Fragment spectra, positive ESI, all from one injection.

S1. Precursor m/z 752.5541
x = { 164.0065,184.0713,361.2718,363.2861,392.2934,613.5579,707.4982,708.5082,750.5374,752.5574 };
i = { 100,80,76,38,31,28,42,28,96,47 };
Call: Tentative composition C41H80NNaO7P+. Class: Glycerophospholipids. Estimated probability 0.58. Observed at 11.2 min.
Peak formulas, by exact mass: 752.5574 C41H80NNaO7P+ (precursor); 392.2934 C27H38NO+; 361.2718 C23H37O3+; 164.0065 C2H8NNaO4P+

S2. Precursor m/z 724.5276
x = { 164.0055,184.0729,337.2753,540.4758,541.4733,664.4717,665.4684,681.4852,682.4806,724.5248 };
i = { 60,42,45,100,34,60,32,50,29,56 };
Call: Tentative composition C41H75NO7P+. A better scan would help confirm this. Estimated probability 0.88. Observed at 11.3 min.
Peak formulas, by exact mass: 724.5248 C41H75NO7P+ (precursor); 540.4758 C36H62NO2+; 337.2753 C24H35N+•

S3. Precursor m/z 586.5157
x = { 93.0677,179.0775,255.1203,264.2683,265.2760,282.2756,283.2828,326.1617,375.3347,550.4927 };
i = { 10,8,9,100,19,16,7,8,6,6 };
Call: Tentative composition C38H68NO3+. Observed at 11.4 min.

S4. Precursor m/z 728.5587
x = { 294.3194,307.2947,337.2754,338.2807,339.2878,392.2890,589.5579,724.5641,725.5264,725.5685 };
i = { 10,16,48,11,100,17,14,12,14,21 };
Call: Likely formula C41H78NO7P ([M+H]+, ion C41H79NO7P+). Class: Glycerophospholipids. Estimated probability 0.92. Observed at 11.4 min.
Peak formulas, by exact mass: 392.2890 C20H43NO4P+; 339.2878 C21H39O3+; 337.2754 C24H35N+•

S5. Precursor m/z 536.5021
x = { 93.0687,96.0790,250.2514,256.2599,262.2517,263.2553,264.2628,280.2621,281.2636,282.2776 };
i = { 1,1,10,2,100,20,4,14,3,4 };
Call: Tentatively the lipid Cer 34:2;O2 (C34H65NO3, [M+H]+). Estimated probability 0.54. Observed at 11.4 min.
Peak formulas, by exact mass: 280.2621 C18H34NO+; 262.2517 C18H32N+; 250.2514 C17H32N+

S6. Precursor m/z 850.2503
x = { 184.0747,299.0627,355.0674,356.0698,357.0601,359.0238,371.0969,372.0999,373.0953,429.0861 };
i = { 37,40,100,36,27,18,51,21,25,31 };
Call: Likely siloxane background ion. A better scan would help confirm this. Estimated probability 0.93. Observed at 11.4 min.

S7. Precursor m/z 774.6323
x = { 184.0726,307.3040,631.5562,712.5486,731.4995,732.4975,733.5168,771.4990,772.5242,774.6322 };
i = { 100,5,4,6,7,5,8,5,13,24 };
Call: Tentatively the lipid PC O-36:1 (C44H88NO7P, [M+H]+). Estimated probability 0.69. Observed at 11.5 min.

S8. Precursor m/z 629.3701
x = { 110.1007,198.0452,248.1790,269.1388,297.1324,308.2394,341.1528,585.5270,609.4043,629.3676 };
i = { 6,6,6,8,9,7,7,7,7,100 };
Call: Tentative composition C38H55NaO4P+. This ion alone may not settle the call. Observed at 11.5 min.

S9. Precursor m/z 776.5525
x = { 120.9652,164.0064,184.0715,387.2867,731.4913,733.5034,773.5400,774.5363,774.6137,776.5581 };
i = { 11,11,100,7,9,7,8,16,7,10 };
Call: Tentative composition C45H79NO7P+. A better scan would help confirm this. Estimated probability 0.81. Observed at 11.5 min.
Peak formulas, by exact mass: 776.5581 C45H79NO7P+ (precursor); 387.2867 C25H39O3+

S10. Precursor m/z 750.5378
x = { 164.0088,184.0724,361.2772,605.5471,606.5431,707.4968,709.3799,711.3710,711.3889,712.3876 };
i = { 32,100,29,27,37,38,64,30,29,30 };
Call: Ion formula C43H77NO7P+; adduct and structure open. Class: Glycerophospholipids. A better scan would help confirm this. Estimated probability 0.92. Observed at 11.6 min.
Peak formulas, by exact mass: 707.4968 C41H72O7P+ loss of C2H5N; 606.5431 C38H72NO4+; 605.5471 C39H73O4+; 164.0088 C4H7NO4P+

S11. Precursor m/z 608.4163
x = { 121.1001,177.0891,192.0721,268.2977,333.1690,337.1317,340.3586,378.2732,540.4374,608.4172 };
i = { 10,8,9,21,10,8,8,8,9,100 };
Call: Tentative composition C36H60NNaO3P+. This ion alone may not settle the call. Observed at 11.9 min.

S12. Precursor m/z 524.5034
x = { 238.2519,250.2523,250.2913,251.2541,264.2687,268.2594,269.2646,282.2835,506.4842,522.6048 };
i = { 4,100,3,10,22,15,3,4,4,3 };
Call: Tentative composition C33H66NO3+. A better scan would help confirm this. Estimated probability 0.81. Observed at 11.9 min.
Peak formulas, by exact mass: 250.2523 C17H32N+

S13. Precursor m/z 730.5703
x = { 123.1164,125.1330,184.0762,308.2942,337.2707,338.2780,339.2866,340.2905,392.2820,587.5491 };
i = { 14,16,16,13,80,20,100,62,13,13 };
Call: Tentative composition C41H81NO7P+. Class: Glycerophospholipids. Estimated probability 0.75. Observed at 11.9 min.
Peak formulas, by exact mass: 587.5491 C36H76O3P+; 339.2866 C21H39O3+; 338.2780 C17H41NO3P+; 337.2707 C21H37O3+; 308.2942 C20H38NO+; 123.1164 C9H15+

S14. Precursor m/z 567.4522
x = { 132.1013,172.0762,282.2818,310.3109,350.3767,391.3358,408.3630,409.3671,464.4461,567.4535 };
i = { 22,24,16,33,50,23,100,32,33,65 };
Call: Likely formula C33H62N2O3S ([M+H]+, ion C33H63N2O3S+). A better scan would help confirm this. Estimated probability 0.70. Observed at 11.9 min.
Peak formulas, by exact mass: 567.4535 C33H63N2O3S+ (precursor); 408.3630 C26H50NS+; 391.3358 C26H47S+; 350.3767 C24H48N+; 132.1013 C6H14NO2+

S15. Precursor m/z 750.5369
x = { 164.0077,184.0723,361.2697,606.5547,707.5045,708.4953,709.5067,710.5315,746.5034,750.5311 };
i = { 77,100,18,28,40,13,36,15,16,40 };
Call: Tentative composition C43H77NO7P+. A better scan would help confirm this. Observed at 11.9 min.

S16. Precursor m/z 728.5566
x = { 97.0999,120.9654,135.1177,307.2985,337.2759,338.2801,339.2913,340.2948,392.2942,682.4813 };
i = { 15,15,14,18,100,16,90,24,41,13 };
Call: Likely formula C41H78NO7P ([M+H]+, ion C41H79NO7P+). Class: Glycerophospholipids. Estimated probability 0.83. Observed at 12.0 min.
Peak formulas, by exact mass: 392.2942 C27H38NO+; 339.2913 C24H37N+•; 337.2759 C24H35N+•; 307.2985 C21H39O+; 97.0999 C7H13+

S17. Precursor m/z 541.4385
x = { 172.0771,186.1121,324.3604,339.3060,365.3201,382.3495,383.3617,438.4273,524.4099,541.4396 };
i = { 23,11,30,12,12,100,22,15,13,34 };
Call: Precursor loses NH3 to 524.4099. Candidate ion formulas, none certain: C31H61N2O3S+ (73% of fragment height). Under C31H61N2O3S+: main product ions: 524.4099 C31H58NO3S+, 438.4273 C28H56NO2+, 383.3617 C23H47N2O2+, 382.3495 C24H48NS+, 365.3201 C24H45S+, 339.3060 C22H43S+, 324.3604 C22H46N+, 186.1121 C9H16NO3+, 172.0771 C8H14NOS+. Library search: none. Observed at 12.0 min.

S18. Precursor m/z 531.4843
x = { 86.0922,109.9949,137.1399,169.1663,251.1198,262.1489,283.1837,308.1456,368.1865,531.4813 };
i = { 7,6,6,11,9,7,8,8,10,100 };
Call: Ion formula C32H64N2NaO2+; adduct and structure open. This ion alone may not settle the call. Observed at 12.0 min.

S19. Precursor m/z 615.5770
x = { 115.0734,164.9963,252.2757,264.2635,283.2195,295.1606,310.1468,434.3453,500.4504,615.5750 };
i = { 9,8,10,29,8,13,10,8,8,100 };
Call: Tentative composition C38H76N2NaO2+. This ion alone may not settle the call. Observed at 12.1 min.

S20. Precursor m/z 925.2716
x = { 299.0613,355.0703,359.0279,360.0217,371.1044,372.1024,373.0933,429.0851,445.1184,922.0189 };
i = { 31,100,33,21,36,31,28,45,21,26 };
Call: Likely siloxane background ion. Estimated probability 0.95. Observed at 12.4 min.

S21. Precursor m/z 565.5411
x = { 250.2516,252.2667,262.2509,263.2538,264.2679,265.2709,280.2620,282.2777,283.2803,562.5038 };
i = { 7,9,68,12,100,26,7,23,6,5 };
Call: Candidate ion formulas, none certain: C39H69N2+ (41% of fragment height). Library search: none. Observed at 12.6 min.

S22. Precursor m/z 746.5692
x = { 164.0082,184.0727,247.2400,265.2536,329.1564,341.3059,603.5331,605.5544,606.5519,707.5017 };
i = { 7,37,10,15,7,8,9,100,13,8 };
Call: Ion formula C41H81NO8P+; adduct and structure open. Observed at 12.7 min.

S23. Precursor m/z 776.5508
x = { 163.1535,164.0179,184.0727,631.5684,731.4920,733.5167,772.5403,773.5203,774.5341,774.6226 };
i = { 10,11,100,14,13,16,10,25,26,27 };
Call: Precursor loses C2H7N to 731.4920. Small ions: 163.1535 C6H19N4O+. No formula scored well. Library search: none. Observed at 12.7 min.

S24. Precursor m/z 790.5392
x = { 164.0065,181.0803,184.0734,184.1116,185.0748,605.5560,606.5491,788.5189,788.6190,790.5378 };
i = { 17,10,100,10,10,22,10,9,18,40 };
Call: Tentative composition C45H77NO8P+. Estimated probability 0.58. Observed at 12.8 min.
Peak formulas, by exact mass: 790.5378 C45H77NO8P+ (precursor); 184.1116 C13H14N+

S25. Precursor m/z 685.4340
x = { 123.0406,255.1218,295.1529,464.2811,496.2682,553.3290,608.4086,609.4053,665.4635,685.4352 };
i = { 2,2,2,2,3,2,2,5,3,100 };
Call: Tentative composition C42H63NaO4P+. A better scan would help confirm this. Observed at 12.9 min.

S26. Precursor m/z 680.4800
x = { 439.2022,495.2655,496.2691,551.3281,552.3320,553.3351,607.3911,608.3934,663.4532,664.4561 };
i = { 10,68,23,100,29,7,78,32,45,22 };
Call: Tentative composition C42H67NO4P+. Observed at 13.0 min.

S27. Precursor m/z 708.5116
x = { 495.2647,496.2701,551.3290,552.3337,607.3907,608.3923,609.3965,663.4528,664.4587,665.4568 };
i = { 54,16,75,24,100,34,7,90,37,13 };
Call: Precursor loses C2H7N to 663.4528. Candidate ion formulas, none certain: C51H66NO+ (74% of fragment height). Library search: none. Observed at 13.0 min.

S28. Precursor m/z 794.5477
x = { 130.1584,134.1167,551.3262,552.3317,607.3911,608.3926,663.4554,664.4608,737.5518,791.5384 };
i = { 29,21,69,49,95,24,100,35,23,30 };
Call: Tentative composition C43H82KNO7P+. This ion alone may not settle the call. Observed at 13.0 min.

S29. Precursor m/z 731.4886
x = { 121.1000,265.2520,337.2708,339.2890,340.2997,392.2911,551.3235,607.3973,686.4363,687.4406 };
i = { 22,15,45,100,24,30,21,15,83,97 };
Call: Small ions: 121.1000 C9H13+. No formula scored well. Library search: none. Observed at 13.0 min.

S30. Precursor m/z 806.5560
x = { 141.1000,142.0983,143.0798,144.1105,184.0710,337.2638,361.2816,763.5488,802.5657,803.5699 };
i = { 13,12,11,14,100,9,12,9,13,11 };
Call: Tentatively the lipid PC 38:7 (C46H78NO8P, [M+H]+). What was isolated is the M+2 isotope of that ion. Estimated probability 0.69. Observed at 13.1 min.

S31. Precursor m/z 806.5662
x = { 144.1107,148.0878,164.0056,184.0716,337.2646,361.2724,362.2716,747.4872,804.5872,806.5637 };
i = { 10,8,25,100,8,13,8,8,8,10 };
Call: Likely formula C46H80NO8P ([M+H]+, ion C46H81NO8P+). Class: Glycerophospholipids. Estimated probability 0.83. Observed at 13.1 min.
Peak formulas, by exact mass: 806.5637 C46H81NO8P+ (precursor); 747.4872 C43H72O8P+ loss of C3H9N; 361.2724 C23H37O3+

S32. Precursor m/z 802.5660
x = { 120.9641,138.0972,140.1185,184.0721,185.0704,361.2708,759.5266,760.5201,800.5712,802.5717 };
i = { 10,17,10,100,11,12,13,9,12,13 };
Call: No formula scored well. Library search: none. Observed at 13.1 min.

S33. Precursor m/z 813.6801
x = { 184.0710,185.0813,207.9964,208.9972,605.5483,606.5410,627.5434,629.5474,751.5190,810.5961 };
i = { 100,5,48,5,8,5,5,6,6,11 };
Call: Likely the lipid SM 42:2;O2 (C47H93N2O6P, [M+H]+). Estimated probability 0.75. Observed at 13.1 min.
Peak formulas, by exact mass: 627.5434 C38H76O4P+

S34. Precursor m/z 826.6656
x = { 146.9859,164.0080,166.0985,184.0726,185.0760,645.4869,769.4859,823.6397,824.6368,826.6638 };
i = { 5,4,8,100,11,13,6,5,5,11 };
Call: Likely formula C48H92NO7P ([M+H]+, ion C48H93NO7P+). Class: Glycerophospholipids. Estimated probability 0.75. Observed at 13.1 min.

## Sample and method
Organism: Homo sapiens
MS platform: maXis
Material: sputum
Method: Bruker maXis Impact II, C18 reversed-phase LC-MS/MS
Clinical group: cystic fibrosis
Extract: ethyl acetate and methanol
Project: Longitudinal CF Sputum Samples
